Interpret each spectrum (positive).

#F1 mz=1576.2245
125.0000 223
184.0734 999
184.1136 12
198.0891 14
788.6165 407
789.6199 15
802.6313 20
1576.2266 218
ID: Likely the lipid PC 36:1 (C44H86NO8P, [2M+H]+). Another ion of the same compound would help confirm this. Retention 6.3 min. CE 40.
Annotated peaks: 125.0000 C2H6O4P+; 184.0734 C9H12O4+•; 1576.2266 C88H173N2O16P2+ precursor

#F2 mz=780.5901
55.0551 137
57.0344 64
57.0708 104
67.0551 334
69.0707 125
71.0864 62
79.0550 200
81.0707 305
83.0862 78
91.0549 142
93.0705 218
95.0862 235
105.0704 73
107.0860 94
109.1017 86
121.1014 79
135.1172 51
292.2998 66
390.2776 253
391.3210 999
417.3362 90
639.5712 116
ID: Ion formula C45H83NO7P+; adduct and structure open. Likely class: Glycerophospholipids. Retention 6.6 min. CE 40.
Annotated peaks: 55.0551 C4H7+; 57.0344 C3H5O+; 57.0708 C4H9+; 67.0551 C5H7+; 69.0707 C5H9+; 71.0864 C5H11+; 79.0550 C6H7+; 81.0707 C6H9+; 83.0862 C6H11+; 91.0549 C7H7+; 93.0705 C7H9+; 95.0862 C7H11+; 105.0704 C8H9+; 107.0860 C8H11+; 109.1017 C8H13+; 121.1014 C9H13+; 135.1172 C10H15+; 390.2776 C24H38O4+•

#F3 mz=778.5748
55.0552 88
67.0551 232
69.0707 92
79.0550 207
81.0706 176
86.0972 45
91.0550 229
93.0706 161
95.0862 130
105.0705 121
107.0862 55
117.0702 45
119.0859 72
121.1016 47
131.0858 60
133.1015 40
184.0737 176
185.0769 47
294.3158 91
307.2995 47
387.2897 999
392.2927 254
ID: Ion formula C45H81NO7P+; adduct and structure open. Likely class: Glycerophospholipids. Retention 6.5 min. CE 40.
Annotated peaks: 55.0552 C4H7+; 67.0551 C5H7+; 69.0707 C5H9+; 79.0550 C6H7+; 81.0706 C6H9+; 86.0972 C5H12N+; 91.0550 C7H7+; 93.0706 C7H9+; 95.0862 C7H11+; 105.0705 C8H9+; 107.0862 C8H11+; 117.0702 C9H9+; 119.0859 C9H11+; 121.1016 C9H13+; 131.0858 C10H11+; 133.1015 C10H13+; 184.0737 C5H15NO4P+

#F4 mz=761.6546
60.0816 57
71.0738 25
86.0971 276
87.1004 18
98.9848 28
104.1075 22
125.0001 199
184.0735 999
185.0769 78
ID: Ion C43H90N2O6P+, likely [M+H]+ of C43H89N2O6P; structure open. The spectrum may be mixed. Retention 6.4 min. CE 40.
Annotated peaks: 60.0816 C3H10N+; 86.0971 C5H12N+; 125.0001 C2H6O4P+; 184.0735 C5H15NO4P+

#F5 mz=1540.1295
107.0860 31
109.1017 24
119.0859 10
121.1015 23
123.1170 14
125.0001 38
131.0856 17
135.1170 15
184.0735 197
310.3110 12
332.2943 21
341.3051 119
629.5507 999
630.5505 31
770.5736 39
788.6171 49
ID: Ion formula C86H161N2O16P2+; adduct and structure open. Another ion of the same compound would help confirm this. Much of the strong signal is not assigned to this ion. Retention 6.3 min. CE 40.

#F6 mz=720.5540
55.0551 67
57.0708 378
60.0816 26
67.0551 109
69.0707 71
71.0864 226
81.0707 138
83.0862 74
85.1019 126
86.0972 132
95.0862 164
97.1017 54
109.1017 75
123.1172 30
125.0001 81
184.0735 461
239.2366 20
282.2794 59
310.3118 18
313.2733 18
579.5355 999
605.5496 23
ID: Ion formula C39H79NO8P+; adduct and structure open. Retention 6.4 min. CE 40.
Annotated peaks: 55.0551 C4H7+; 57.0708 C4H9+; 67.0551 C5H7+; 69.0707 C5H9+; 71.0864 C5H11+; 81.0707 C6H9+; 83.0862 C6H11+; 85.1019 C6H13+; 86.0972 C5H12N+; 95.0862 C7H11+; 97.1017 C7H13+; 109.1017 C8H13+; 125.0001 C2H6O4P+; 184.0735 C5H15NO4P+

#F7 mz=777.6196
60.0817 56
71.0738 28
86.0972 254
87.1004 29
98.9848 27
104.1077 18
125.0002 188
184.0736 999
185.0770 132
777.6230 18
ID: Lipid PC 35:0 (C43H86NO8P, [M+H]+); chains and positions are not fixed. The selected precursor is its M+1 isotope peak. Retention 6.5 min. CE 40.

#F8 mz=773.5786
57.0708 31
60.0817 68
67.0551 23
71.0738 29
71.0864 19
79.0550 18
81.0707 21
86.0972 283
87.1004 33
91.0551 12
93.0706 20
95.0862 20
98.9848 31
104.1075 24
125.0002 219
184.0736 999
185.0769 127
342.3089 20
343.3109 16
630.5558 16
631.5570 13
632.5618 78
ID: By mass alone: 86.0972 C5H12N+, 60.0817 C3H10N+. No formula scored well. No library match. The spectrum may be mixed. Retention 6.4 min. CE 40.

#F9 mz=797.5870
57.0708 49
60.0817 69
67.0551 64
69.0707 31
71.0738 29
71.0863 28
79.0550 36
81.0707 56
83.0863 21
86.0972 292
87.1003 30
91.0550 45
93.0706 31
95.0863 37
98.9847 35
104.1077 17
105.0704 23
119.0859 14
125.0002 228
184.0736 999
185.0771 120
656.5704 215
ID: Ion formula C45H83NO8P+; adduct and structure open. Likely class: Glycerophospholipids. The selected precursor is its M+1 isotope peak. The spectrum may be mixed. Retention 6.3 min. CE 40.

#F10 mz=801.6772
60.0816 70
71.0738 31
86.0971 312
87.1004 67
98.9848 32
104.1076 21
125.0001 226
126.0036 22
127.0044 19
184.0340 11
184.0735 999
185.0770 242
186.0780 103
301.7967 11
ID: By mass alone: 86.0971 C5H12N+, 60.0816 C3H10N+. No formula scored well. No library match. Retention 6.5 min. CE 40.

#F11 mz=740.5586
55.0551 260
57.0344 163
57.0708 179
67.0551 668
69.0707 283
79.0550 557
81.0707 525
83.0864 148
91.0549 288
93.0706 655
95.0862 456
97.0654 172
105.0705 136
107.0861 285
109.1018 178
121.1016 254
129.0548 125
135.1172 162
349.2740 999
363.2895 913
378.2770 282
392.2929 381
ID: Ion formula C42H79NO7P+; adduct and structure open. Likely class: Glycerophospholipids. Retention 6.3 min. CE 40.
Annotated peaks: 55.0551 C4H7+; 57.0344 C3H5O+; 57.0708 C4H9+; 67.0551 C5H7+; 69.0707 C5H9+; 79.0550 C6H7+; 81.0707 C6H9+; 83.0864 C6H11+; 91.0549 C7H7+; 93.0706 C7H9+; 95.0862 C7H11+; 97.0654 C6H9O+; 105.0705 C8H9+; 107.0861 C8H11+; 109.1018 C8H13+; 121.1016 C9H13+; 129.0548 C6H9O3+; 135.1172 C10H15+

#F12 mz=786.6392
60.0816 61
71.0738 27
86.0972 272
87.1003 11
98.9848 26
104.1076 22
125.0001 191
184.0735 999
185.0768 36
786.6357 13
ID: Best ion formula, uncertain: C45H89NO7P+. Retention 6.4 min. CE 40.
Annotated peaks: 60.0816 C3H10N+; 86.0972 C5H12N+; 125.0001 C2H6O4P+; 184.0735 C5H15NO4P+; 786.6357 C45H89NO7P+ precursor

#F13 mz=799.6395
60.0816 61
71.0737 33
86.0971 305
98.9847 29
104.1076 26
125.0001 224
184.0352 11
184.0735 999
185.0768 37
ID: Likely the lipid PC O-38:3 (C46H88NO7P, [M+H]+). The selected precursor is its M+1 isotope peak. The spectrum may be mixed. Retention 6.5 min. CE 40.

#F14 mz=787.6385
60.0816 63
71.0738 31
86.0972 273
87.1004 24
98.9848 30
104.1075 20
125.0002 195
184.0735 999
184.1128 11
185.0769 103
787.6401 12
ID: Best ion formula, uncertain: C45H89NO7P+. Retention 6.4 min. CE 40.

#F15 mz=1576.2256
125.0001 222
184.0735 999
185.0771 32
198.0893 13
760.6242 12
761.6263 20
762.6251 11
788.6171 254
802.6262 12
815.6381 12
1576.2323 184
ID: Lipid PC 36:1 (C44H86NO8P, [2M+H]+); chains and positions are not fixed. Another ion of the same compound would help confirm this. Retention 6.4 min. CE 40.
Annotated peaks: 125.0001 C2H6O4P+; 184.0735 C5H15NO4P+; 1576.2323 C88H173N2O16P2+ precursor

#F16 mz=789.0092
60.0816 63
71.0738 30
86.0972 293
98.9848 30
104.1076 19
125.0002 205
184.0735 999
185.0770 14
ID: By mass alone: 86.0972 C5H12N+, 60.0816 C3H10N+. No formula scored well. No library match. The spectrum may be mixed. Retention 6.3 min. CE 40.

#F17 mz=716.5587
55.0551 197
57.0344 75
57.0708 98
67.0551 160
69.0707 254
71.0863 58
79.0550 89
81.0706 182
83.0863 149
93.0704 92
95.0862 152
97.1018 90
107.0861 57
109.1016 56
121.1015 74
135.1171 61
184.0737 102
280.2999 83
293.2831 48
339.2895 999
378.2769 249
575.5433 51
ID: Ion formula C40H79NO7P+; adduct and structure open. Retention 6.4 min. CE 40.

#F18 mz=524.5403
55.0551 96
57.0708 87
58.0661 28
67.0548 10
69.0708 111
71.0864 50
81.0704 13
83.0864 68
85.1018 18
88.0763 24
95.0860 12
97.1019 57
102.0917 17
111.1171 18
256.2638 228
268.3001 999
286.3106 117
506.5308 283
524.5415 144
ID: Ion C34H70NO2+, likely [M+H]+ of C34H69NO2; structure open. Retention 6.4 min. CE 40.

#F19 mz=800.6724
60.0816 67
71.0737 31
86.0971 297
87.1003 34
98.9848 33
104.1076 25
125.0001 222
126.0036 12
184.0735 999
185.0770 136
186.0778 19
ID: Lipid SM 41:2;O2 (C46H91N2O6P, [M+H]+); chains and positions are not fixed. The selected precursor is its M+1 isotope peak. Retention 6.5 min. CE 40.

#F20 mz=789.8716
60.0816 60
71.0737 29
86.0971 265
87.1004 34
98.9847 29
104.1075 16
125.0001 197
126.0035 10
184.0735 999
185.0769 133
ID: By mass alone: 86.0971 C5H12N+, 60.0816 C3H10N+. No formula scored well. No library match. The spectrum may be mixed. Retention 6.3 min. CE 40.

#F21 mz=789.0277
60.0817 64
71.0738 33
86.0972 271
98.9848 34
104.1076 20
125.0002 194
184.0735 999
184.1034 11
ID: By mass alone: 86.0972 C5H12N+, 60.0817 C3H10N+. No formula scored well. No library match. The spectrum may be mixed. Retention 6.3 min. CE 40.

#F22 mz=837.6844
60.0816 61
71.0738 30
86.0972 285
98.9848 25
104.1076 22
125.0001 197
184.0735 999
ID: By mass alone: 86.0972 C5H12N+, 60.0816 C3H10N+. No formula scored well. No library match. Retention 6.5 min. CE 40.

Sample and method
Organism: Homo sapiens
Acquired on: Thermo Q Exactive HF hybrid Orbitrap
Strain: A549
Treatment: mock infection (DMEM only)
Time: 4 days
Material: A549 cells
Title: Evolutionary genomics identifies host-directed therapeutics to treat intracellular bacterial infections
